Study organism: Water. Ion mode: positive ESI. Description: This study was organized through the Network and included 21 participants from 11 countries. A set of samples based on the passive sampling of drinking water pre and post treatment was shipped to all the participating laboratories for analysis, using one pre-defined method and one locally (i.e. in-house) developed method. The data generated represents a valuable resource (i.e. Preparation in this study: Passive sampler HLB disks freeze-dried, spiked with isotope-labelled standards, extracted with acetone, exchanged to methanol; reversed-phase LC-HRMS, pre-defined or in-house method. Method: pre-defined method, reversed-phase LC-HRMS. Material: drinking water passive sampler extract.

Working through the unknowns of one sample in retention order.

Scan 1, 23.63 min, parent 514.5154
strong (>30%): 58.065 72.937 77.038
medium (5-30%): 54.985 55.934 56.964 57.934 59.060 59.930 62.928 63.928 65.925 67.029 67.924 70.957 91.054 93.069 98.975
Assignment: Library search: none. No confident formula. By mass alone: 91.054 C7H7+, 77.038 C6H5+, 59.060 C2H7N2+, 58.065 C3H8N+.

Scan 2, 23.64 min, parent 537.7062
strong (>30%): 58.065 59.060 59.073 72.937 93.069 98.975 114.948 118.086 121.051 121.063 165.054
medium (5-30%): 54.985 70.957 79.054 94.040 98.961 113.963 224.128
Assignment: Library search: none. No confident formula. By mass alone: 118.086 C5H12NO2+, 94.040 C4H4N3+, 59.060 C2H7N2+, 58.065 C3H8N+.

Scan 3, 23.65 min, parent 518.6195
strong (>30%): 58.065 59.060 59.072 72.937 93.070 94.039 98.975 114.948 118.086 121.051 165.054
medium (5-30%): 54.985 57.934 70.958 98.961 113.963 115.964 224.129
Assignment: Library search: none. No confident formula. By mass alone: 118.086 C5H12NO2+, 93.070 C7H9+, 59.060 C2H7N2+, 58.065 C3H8N+.
